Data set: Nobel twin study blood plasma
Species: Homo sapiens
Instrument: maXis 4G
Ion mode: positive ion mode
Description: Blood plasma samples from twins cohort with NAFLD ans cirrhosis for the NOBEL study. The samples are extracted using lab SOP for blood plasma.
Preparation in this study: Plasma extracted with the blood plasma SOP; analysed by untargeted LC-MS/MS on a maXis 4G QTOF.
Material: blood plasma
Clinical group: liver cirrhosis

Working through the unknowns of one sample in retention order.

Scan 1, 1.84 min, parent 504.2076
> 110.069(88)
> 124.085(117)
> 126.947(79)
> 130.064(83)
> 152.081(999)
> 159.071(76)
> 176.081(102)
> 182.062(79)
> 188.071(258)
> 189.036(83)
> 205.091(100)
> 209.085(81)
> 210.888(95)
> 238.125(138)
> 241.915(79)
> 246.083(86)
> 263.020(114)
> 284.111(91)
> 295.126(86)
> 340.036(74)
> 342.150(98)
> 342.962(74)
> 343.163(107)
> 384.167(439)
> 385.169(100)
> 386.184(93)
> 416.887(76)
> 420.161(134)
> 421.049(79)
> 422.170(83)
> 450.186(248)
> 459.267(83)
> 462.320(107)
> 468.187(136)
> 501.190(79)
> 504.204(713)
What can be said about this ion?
By mass alone: 152.081 C7H10N3O+, 130.064 C9H8N+.

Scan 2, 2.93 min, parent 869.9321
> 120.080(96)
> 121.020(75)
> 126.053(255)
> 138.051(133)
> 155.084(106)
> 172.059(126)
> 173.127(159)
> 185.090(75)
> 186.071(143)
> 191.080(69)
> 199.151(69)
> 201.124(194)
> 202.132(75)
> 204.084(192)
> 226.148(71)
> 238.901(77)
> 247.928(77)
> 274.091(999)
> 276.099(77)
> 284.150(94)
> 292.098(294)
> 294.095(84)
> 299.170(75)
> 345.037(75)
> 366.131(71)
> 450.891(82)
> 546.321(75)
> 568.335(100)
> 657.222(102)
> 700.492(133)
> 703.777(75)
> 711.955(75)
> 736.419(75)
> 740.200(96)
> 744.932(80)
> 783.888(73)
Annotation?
By mass alone: 155.084 C12H11+, 120.080 C8H10N+.

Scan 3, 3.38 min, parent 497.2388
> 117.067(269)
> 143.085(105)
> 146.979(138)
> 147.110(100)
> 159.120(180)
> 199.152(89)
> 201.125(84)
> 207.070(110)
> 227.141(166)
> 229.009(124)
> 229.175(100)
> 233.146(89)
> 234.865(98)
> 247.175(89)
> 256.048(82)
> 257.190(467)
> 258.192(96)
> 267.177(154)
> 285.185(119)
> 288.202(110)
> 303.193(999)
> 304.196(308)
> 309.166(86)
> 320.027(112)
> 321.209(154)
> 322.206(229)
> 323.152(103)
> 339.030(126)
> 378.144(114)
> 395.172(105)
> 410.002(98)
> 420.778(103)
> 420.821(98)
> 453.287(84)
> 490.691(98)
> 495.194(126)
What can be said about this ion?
Best ion formula, uncertain: C25H37O10+. This scan alone may not settle the call.

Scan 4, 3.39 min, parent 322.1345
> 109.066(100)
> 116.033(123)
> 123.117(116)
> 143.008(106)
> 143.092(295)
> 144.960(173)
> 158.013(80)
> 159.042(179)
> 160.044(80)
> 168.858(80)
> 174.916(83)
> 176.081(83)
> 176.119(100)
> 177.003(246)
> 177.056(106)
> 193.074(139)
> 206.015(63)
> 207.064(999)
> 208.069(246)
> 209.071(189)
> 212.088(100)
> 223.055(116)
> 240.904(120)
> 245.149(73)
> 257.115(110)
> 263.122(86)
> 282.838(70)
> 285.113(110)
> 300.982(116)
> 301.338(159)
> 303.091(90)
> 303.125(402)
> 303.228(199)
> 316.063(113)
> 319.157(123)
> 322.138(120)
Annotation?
Best ion formula, uncertain: C17H21O6+. The selected precursor is its M+1 isotope peak.

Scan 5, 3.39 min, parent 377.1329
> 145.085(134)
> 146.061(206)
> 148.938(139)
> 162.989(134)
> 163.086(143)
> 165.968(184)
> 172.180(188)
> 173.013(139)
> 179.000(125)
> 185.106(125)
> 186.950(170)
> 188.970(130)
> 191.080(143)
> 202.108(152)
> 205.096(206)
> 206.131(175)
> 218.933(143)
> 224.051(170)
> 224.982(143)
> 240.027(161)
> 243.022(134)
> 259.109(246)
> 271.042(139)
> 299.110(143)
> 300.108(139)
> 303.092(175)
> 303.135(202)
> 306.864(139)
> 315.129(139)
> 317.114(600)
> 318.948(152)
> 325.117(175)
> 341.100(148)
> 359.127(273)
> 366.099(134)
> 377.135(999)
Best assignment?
By mass alone: 172.180 C9H22N3+, 145.085 C7H13O3+.

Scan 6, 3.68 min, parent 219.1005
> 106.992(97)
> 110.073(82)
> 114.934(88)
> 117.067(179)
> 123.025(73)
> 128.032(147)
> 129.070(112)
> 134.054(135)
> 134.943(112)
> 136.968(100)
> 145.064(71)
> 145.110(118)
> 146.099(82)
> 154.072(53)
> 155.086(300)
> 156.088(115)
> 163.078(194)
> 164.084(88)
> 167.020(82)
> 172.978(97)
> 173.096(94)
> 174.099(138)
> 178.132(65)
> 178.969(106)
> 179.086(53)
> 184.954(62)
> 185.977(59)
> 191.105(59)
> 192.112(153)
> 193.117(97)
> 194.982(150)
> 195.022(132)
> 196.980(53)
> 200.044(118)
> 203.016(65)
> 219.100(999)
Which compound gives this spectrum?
The ion is C13H15O3+. This scan alone may not settle the call. Much of the strong signal is not assigned to this ion.

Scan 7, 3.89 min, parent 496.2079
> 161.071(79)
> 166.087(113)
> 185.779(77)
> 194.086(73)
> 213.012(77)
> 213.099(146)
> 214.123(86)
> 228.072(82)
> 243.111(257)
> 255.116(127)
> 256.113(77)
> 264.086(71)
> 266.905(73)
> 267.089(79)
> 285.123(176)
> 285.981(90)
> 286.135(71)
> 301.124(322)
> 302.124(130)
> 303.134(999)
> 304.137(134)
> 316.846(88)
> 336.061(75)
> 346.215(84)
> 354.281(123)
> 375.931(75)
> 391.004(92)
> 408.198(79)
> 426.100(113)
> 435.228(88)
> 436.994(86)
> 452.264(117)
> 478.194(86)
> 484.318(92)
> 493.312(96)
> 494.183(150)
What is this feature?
Tentative formulas, best first: C26H30N3O7+ 0.15.

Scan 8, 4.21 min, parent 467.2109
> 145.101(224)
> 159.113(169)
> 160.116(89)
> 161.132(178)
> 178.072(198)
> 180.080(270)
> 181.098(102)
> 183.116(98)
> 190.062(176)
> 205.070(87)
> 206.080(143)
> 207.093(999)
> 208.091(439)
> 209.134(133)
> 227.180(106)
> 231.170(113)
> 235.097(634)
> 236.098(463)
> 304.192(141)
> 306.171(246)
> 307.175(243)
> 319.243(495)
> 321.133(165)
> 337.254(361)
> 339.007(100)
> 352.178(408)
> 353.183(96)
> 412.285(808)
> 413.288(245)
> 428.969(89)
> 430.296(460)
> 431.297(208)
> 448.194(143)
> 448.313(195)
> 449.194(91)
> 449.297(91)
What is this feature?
Best ion formula, uncertain: C24H28N5O5+. The selected precursor is its M+1 isotope peak.

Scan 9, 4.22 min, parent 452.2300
> 140.048(43)
> 152.062(62)
> 153.069(56) [C12H9+]
> 178.076(88)
> 179.086(162) [C14H11+]
> 180.080(275) [C13H10N+]
> 181.080(52)
> 190.063(156)
> 191.073(79)
> 206.081(82) [C11H12NO3+]
> 207.092(999) [C14H11N2+]
> 208.096(338)
> 235.097(580) [C14H11N4+]
> 236.101(137)
> 306.171(65) [C18H20N5+ loss of C6H10O4]
> 352.177(617) [C21H24N2O3+•]
> 353.181(154)
> 354.190(42) [C19H24N5O2+ loss of C5H6O2]
> 406.214(48)
> 434.217(395) [C24H28N5O3+ loss of H2O]
> 435.222(122)
> 452.235(119)
Identity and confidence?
[M+H]+ of C24H29N5O4, probably Valeryl-4-hydroxyvalsartan, CC(O)CCC(=O)N(Cc1ccc(-c2ccccc2-c2nn[nH]n2)cc1)C(C(=O)O)C(C)C. Likely class: Carboxylic acids and derivatives.
Possible structures for C24H29N5O4 [M+H]+ (probability): Valeryl-4-hydroxyvalsartan, CC(O)CCC(=O)N(Cc1ccc(-c2ccccc2-c2nn[nH]n2)cc1)C(C(=O)O)C(C)C: 0.88; not listed: 0.12

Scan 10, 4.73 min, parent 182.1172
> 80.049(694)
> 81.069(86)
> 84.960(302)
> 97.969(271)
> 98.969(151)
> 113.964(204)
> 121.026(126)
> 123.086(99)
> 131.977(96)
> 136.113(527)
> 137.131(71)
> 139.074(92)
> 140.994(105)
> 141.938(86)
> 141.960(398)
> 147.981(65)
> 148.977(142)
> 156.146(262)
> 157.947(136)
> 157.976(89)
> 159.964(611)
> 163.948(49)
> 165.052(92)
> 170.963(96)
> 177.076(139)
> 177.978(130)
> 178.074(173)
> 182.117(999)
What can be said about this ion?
C10H16NO2+; most likely C10H15NO2 as [M+H]+. No structure assigned. Much of the strong signal is not assigned to this ion.

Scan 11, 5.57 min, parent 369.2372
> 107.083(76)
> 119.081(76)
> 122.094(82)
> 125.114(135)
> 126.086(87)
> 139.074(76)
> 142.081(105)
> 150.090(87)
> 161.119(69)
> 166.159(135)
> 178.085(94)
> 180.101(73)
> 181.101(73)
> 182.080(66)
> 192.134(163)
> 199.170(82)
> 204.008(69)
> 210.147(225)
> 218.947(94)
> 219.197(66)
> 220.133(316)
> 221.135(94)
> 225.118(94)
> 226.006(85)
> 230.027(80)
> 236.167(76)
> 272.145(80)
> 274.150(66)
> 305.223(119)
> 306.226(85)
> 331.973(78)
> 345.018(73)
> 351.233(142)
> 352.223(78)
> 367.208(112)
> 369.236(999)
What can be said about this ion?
By mass alone: 119.081 C4H11N2O2+.

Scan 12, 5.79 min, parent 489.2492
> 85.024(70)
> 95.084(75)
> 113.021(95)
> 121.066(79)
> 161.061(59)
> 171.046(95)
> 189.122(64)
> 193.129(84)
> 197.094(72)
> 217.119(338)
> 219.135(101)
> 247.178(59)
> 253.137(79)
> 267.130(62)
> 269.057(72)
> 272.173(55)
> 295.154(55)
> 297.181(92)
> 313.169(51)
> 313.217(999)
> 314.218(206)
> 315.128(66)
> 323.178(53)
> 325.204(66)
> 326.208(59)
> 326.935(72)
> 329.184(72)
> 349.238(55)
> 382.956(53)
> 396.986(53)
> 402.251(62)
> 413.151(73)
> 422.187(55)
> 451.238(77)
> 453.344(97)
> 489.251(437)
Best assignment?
Best ion formula, uncertain: C27H37O8+. This scan alone may not settle the call.

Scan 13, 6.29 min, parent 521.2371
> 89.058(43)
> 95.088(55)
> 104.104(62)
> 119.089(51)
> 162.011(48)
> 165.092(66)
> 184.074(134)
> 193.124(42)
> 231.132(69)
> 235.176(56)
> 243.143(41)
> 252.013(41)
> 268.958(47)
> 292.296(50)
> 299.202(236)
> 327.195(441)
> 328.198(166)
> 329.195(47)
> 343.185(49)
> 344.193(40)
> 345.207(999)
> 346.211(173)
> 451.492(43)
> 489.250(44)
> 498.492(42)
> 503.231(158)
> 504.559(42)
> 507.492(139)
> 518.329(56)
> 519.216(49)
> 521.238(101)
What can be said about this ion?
The ion is C27H37O10+. This scan alone may not settle the call.

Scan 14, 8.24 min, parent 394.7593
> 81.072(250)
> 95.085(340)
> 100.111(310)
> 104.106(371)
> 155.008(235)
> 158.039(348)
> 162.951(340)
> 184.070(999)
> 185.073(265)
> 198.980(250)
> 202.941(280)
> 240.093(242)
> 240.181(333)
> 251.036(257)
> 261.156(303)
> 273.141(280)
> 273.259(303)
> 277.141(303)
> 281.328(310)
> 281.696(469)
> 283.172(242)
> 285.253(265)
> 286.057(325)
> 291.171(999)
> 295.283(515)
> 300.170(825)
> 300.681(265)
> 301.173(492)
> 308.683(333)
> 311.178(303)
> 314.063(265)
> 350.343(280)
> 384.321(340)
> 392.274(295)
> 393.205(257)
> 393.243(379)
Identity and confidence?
By mass alone: 100.111 C6H14N+, 95.085 C7H11+.

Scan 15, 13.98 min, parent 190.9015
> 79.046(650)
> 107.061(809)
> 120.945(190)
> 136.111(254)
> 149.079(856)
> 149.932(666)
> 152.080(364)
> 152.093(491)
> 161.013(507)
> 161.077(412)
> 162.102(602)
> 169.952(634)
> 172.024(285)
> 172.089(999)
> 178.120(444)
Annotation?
No confident match or formula.

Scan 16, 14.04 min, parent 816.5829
> 124.998(89)
> 146.982(51) [C2H5NaO4P+]
> 184.073(999)
> 185.075(146)
> 186.080(57)
> 264.266(47) [C16H35NNa+]
> 812.610(241)
> 813.615(160)
> 813.685(88)
> 814.698(63)
What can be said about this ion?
Best ion formula, uncertain: C46H84NNaO7P+. Likely class: Glycerophospholipids. This ion alone may not settle the call.
